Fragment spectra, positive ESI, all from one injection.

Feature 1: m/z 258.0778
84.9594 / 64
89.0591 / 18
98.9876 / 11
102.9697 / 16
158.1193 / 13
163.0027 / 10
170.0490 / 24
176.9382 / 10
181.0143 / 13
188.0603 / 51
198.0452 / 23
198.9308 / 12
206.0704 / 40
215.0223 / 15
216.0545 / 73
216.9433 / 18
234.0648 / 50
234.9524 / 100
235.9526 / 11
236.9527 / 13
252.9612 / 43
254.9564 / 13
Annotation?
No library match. No confident formula. Small ions: 89.0591 C4H9O2+. Retention 1.1 min.

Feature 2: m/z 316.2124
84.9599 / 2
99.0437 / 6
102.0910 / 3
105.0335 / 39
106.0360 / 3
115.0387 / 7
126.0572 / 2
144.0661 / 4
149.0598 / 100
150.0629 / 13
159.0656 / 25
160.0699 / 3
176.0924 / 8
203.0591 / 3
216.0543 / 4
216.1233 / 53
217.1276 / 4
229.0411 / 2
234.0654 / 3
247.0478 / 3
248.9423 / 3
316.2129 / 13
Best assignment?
[M+H]+ of C16H29NO5; a weak lead is COC(=O)CCC(=O)OCCN1C(C)(C)CC(O)CC1(C)C or something close to it. Retention 1.2 min.
Ranked candidates for C16H29NO5 [M+H]+: COC(=O)CCC(=O)OCCN1C(C)(C)CC(O)CC1(C)C, p=41%; C=C(CC(=O)OC)OOCCN1C(C)(C)CC(O)CC1(C)C, p=7%; COC(=O)CCC(=O)OCCN1C(C)(C)CCC(O)C1(C)C, p=5%; something else, p=47%
Peak assignments: m/z 316.2129 C16H30NO5+ (precursor); m/z 216.1233 C10H18NO4+; m/z 176.0924 C7H14NO4+; m/z 159.0656 C7H11O4+; m/z 149.0598 C9H9O2+; m/z 115.0387 C5H7O3+; m/z 105.0335 C7H5O+; m/z 99.0437 C5H7O2+

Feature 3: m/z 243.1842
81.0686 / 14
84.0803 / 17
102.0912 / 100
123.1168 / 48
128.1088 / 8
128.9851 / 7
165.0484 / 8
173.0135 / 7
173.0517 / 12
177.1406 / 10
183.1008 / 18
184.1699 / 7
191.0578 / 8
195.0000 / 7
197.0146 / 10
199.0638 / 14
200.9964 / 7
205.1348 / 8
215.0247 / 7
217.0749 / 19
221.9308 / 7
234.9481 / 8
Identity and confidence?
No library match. No confident formula. Small ions: 128.1088 C7H14NO+, 84.0803 C5H10N+. Retention 1.3 min.

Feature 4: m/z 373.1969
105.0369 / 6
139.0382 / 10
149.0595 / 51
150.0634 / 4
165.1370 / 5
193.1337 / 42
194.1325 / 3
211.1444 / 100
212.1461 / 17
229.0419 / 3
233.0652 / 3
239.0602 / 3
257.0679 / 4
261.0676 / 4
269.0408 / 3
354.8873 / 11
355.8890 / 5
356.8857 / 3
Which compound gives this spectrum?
Ion formula probably C17H29N2O7+. Retention 1.5 min.
Peak assignments: m/z 257.0679 C11H13O7+; m/z 211.1444 C11H19N2O2+; m/z 193.1337 C11H17N2O+; m/z 165.1370 C10H17N2+; m/z 149.0595 C9H9O2+; m/z 139.0382 C7H7O3+

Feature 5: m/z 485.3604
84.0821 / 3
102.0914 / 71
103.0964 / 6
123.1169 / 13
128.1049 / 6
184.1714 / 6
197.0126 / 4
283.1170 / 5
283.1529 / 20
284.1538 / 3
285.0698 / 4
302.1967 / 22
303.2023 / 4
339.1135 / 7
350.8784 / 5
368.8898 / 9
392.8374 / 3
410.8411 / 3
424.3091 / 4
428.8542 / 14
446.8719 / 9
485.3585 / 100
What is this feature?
Tentatively CC1(C)CC(OC(=O)CCC(=O)OC2CC(C)(C)N(CCO)C(C)(C)C2)CC(C)(C)N1CCO (C26H48N2O6, [M+H]+). Retention 1.6 min.
Ranked candidates for C26H48N2O6 [M+H]+: CC1(C)CC(OC(=O)CCC(=O)OC2CC(C)(C)N(CCO)C(C)(C)C2)CC(C)(C)N1CCO, p=67%; CCON1C(C)(C)CC(OC(=O)CCC(=O)OC2CC(C)(C)N(OCC)C(C)(C)C2)CC1(C)C, p=4%; something else, p=29%
Peak assignments: m/z 485.3585 C26H49N2O6+ (precursor); m/z 424.3091 C24H42NO5+; m/z 302.1967 C15H28NO5+; m/z 283.1529 C15H23O5+; m/z 184.1714 C11H22NO+; m/z 123.1169 C9H15+; m/z 102.0914 C5H12NO+; m/z 84.0821 C5H10N+

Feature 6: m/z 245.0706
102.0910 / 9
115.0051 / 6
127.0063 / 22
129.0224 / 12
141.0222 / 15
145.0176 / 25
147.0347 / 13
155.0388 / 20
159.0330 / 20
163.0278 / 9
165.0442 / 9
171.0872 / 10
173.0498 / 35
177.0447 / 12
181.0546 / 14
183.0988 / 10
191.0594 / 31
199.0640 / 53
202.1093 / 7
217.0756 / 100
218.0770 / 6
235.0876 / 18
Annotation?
Reads as metal adduct ion. A better scan would help confirm this. Retention 0.9 min.

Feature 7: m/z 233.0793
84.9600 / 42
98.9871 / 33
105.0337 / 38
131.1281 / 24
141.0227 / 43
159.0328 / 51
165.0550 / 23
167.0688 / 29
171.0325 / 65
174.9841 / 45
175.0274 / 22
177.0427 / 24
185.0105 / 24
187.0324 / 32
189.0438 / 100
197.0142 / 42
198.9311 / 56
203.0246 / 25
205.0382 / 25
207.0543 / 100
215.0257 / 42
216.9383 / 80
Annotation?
Composition C11H14NaO4+; not identified further. Another ion of the same compound would help confirm this. Much of the strong signal is not assigned to this ion. Retention 0.8 min.

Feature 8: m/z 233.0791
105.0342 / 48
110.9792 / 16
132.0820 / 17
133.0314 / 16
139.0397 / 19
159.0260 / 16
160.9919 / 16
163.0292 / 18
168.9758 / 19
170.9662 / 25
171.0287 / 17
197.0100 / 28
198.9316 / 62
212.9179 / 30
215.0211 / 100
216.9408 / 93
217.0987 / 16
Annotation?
Reads as inorganic or metal-containing ion. A better scan would help confirm this. Retention 1.3 min.

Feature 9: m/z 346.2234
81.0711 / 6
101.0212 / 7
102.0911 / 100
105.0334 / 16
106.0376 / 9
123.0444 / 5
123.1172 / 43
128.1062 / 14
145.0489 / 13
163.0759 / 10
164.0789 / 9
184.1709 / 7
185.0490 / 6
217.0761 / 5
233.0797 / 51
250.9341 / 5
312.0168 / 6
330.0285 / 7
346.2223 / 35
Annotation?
C17H32NO6+; most likely C17H31NO6 as [M+H]+. No structure assigned. Retention 1.1 min.
Ranked candidates for C17H31NO6 [M+H]+: CC1(C)CC(OC(=O)CCC(=O)OCCO)CC(C)(C)N1CCO (in silico), p=14%; CC1(C)CC(OCCOC(=O)CCC(=O)O)CC(C)(C)N1CCO (in silico), p=4%; something else, p=82%
Peak assignments: m/z 346.2223 C17H32NO6+ (precursor); m/z 184.1709 C11H22NO+; m/z 163.0759 C10H11O2+; m/z 145.0489 C6H9O4+; m/z 128.1062 C7H14NO+; m/z 123.1172 C9H15+; m/z 123.0444 C7H7O2+; m/z 105.0334 C7H5O+; m/z 102.0911 C5H12NO+; m/z 81.0711 C6H9+

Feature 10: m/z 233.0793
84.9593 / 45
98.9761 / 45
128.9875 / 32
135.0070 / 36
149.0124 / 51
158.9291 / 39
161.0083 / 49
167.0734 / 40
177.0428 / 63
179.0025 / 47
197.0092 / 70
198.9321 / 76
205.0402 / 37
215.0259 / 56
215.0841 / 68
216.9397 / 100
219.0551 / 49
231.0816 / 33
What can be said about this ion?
Ion formula probably C11H14NaO4+. Another ion of the same compound would help confirm this. Much of the strong signal is not assigned to this ion. Retention 0.6 min.

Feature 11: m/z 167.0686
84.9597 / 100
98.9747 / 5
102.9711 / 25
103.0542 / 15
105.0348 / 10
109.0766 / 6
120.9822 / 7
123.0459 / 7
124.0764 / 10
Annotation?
Reads as inorganic or metal-containing ion. Retention 0.6 min.

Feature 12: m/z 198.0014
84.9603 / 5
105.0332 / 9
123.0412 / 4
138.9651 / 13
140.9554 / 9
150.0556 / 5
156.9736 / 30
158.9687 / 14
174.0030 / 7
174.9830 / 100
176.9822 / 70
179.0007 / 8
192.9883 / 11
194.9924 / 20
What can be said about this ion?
Reads as inorganic or metal-containing ion. Retention 1.6 min.

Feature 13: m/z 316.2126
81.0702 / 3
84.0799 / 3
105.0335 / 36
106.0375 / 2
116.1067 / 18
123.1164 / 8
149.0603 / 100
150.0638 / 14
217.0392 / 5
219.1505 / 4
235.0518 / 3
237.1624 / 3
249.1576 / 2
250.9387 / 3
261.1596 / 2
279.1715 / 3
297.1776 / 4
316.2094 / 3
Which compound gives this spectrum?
Ion formula probably C16H30NO5+. Retention 1.7 min.
Peak assignments: m/z 316.2094 C16H30NO5+ (precursor); m/z 149.0603 C9H9O2+; m/z 123.1164 C9H15+; m/z 105.0335 C7H5O+

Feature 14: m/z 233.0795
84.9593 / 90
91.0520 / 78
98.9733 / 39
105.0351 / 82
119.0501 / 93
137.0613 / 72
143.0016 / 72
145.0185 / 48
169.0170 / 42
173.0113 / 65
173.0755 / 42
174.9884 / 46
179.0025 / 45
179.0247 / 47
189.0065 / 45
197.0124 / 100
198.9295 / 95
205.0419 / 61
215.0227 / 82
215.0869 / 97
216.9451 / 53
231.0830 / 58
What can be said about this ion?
Ion formula probably C11H14NaO4+. Another ion of the same compound would help confirm this. Much of the strong signal is not assigned to this ion. Retention 0.5 min.

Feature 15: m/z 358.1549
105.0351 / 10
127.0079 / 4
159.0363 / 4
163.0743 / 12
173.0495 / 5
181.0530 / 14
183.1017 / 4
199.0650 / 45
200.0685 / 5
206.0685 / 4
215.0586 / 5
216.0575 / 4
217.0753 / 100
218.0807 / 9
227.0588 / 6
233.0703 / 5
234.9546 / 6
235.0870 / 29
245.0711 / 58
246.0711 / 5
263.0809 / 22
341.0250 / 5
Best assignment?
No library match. No confident formula. Retention 1.0 min.

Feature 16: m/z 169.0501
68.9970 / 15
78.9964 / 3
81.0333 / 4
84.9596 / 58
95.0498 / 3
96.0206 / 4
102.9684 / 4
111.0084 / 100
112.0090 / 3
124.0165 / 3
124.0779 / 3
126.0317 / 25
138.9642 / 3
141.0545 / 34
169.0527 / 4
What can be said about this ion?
Tentatively 2,6-Dimethoxyquinone, COC1=CC(=O)C=C(OC)C1=O (C8H8O4, [M+H]+). Retention 1.7 min.
Ranked candidates for C8H8O4 [M+H]+: 2,6-Dimethoxyquinone, COC1=CC(=O)C=C(OC)C1=O, p=59%; 2,5-Dimethoxy-1,4-benzoquinone, COC1=CC(=O)C(OC)=CC1=O, p=14%; 4,5-dimethoxycyclohexa-3,5-diene-1,2-dione, COC1=CC(=O)C(=O)C=C1OC, p=5%; 3,5-dimethoxycyclohexa-3,5-diene-1,2-dione, COC1=CC(=O)C(=O)C(OC)=C1, p=4%; something else, p=18%
Peak assignments: m/z 141.0545 C7H9O3+; m/z 111.0084 C5H3O3+; m/z 81.0333 C5H5O+; m/z 68.9970 C3HO2+

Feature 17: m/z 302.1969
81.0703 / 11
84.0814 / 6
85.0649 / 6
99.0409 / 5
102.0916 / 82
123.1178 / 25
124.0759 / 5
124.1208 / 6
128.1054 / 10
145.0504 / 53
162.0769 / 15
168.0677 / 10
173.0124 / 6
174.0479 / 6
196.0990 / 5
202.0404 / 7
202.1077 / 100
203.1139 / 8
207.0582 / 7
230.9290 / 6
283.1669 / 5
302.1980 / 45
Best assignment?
C15H28NO5+; most likely C15H27NO5 as [M+H]+. No structure assigned. A better scan would help confirm this. Retention 0.5 min.
Ranked candidates for C15H27NO5 [M+H]+: CC1(C)CC(O)CC(C)(C)N1CCOC(=O)CCC(=O)O, p=42%; something else, p=58%
Peak assignments: m/z 302.1980 C15H28NO5+ (precursor); m/z 202.1077 C9H16NO4+; m/z 162.0769 C6H12NO4+; m/z 145.0504 C6H9O4+; m/z 128.1054 C7H14NO+; m/z 124.0759 C7H10NO+; m/z 123.1178 C9H15+; m/z 102.0916 C5H12NO+; m/z 85.0649 C5H9O+; m/z 84.0814 C5H10N+; m/z 81.0703 C6H9+

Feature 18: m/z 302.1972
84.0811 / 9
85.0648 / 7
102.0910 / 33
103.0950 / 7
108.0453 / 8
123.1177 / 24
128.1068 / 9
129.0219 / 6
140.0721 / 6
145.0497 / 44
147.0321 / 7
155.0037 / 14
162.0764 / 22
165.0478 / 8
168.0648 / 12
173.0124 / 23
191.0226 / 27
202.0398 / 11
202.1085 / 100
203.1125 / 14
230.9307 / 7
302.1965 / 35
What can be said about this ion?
C15H28NO5+; most likely C15H27NO5 as [M+H]+. No structure assigned. A better scan would help confirm this. Retention 0.5 min.
Ranked candidates for C15H27NO5 [M+H]+: CC1(C)CC(O)CC(C)(C)N1CCOC(=O)CCC(=O)O, p=42%; something else, p=58%
Peak assignments: m/z 302.1965 C15H28NO5+ (precursor); m/z 202.1085 C9H16NO4+; m/z 162.0764 C6H12NO4+; m/z 145.0497 C6H9O4+; m/z 140.0721 C7H10NO2+; m/z 128.1068 C7H14NO+; m/z 123.1177 C9H15+; m/z 108.0453 C6H6NO+; m/z 102.0910 C5H12NO+; m/z 85.0648 C5H9O+; m/z 84.0811 C5H10N+

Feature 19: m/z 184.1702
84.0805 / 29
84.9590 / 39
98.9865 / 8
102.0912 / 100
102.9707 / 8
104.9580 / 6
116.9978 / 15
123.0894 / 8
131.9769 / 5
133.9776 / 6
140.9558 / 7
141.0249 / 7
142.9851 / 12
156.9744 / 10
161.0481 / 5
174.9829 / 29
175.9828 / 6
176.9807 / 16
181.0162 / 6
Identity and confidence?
C11H22NO+; most likely C11H21NO as [M+H]+. No structure assigned. Retention 0.6 min.
Peak assignments: m/z 102.0912 C5H12NO+; m/z 84.0805 C5H10N+

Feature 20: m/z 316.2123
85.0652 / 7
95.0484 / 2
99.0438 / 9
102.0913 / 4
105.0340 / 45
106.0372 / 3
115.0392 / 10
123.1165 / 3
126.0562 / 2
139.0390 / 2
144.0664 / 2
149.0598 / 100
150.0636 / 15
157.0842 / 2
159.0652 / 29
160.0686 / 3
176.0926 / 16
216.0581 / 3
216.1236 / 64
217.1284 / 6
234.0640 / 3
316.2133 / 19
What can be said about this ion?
[M+H]+ of C16H29NO5; a weak lead is COC(=O)CCC(=O)OCCN1C(C)(C)CC(O)CC1(C)C or something close to it. Retention 1.2 min.
Ranked candidates for C16H29NO5 [M+H]+: COC(=O)CCC(=O)OCCN1C(C)(C)CC(O)CC1(C)C, p=41%; C=C(CC(=O)OC)OOCCN1C(C)(C)CC(O)CC1(C)C, p=7%; COC(=O)CCC(=O)OCCN1C(C)(C)CCC(O)C1(C)C, p=5%; something else, p=47%
Peak assignments: m/z 316.2133 C16H30NO5+ (precursor); m/z 216.1236 C10H18NO4+; m/z 176.0926 C7H14NO4+; m/z 159.0652 C7H11O4+; m/z 149.0598 C9H9O2+; m/z 115.0392 C5H7O3+; m/z 105.0340 C7H5O+; m/z 99.0438 C5H7O2+; m/z 85.0652 C5H9O+

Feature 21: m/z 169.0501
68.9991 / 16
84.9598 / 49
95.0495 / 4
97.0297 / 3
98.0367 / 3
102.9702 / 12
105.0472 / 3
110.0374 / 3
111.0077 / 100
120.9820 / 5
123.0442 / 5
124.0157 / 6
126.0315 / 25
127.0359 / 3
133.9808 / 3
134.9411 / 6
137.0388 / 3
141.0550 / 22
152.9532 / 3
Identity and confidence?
Tentatively 2,6-Dimethoxyquinone, COC1=CC(=O)C=C(OC)C1=O (C8H8O4, [M+H]+). Retention 1.8 min.
Ranked candidates for C8H8O4 [M+H]+: 2,6-Dimethoxyquinone, COC1=CC(=O)C=C(OC)C1=O, p=58%; 2,5-Dimethoxy-1,4-benzoquinone, COC1=CC(=O)C(OC)=CC1=O, p=14%; 4,5-dimethoxycyclohexa-3,5-diene-1,2-dione, COC1=CC(=O)C(=O)C=C1OC, p=5%; 3,5-dimethoxycyclohexa-3,5-diene-1,2-dione, COC1=CC(=O)C(=O)C(OC)=C1, p=4%; something else, p=19%
Peak assignments: m/z 141.0550 C7H9O3+; m/z 123.0442 C7H7O2+; m/z 111.0077 C5H3O3+; m/z 68.9991 C3HO2+

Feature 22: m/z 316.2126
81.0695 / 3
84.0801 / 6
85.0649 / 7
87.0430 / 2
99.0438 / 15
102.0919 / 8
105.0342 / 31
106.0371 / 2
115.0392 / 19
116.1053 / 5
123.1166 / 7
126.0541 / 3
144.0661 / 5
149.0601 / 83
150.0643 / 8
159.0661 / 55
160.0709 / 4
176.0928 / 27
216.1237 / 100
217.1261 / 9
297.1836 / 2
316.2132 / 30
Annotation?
[M+H]+ of C16H29NO5; a weak lead is COC(=O)CCC(=O)OCCN1C(C)(C)CC(O)CC1(C)C or something close to it. Retention 1.4 min.
Ranked candidates for C16H29NO5 [M+H]+: COC(=O)CCC(=O)OCCN1C(C)(C)CC(O)CC1(C)C, p=41%; C=C(CC(=O)OC)OOCCN1C(C)(C)CC(O)CC1(C)C, p=7%; COC(=O)CCC(=O)OCCN1C(C)(C)CCC(O)C1(C)C, p=5%; something else, p=47%
Peak assignments: m/z 316.2132 C16H30NO5+ (precursor); m/z 216.1237 C10H18NO4+; m/z 176.0928 C7H14NO4+; m/z 159.0661 C7H11O4+; m/z 149.0601 C9H9O2+; m/z 144.0661 C6H10NO3+; m/z 123.1166 C9H15+; m/z 116.1053 C6H14NO+; m/z 115.0392 C5H7O3+; m/z 105.0342 C7H5O+; m/z 102.0919 C5H12NO+; m/z 99.0438 C5H7O2+; m/z 85.0649 C5H9O+; m/z 84.0801 C5H10N+

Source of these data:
Source: Homo sapiens
Mass spectrometer: impact
Material: Stool
Method: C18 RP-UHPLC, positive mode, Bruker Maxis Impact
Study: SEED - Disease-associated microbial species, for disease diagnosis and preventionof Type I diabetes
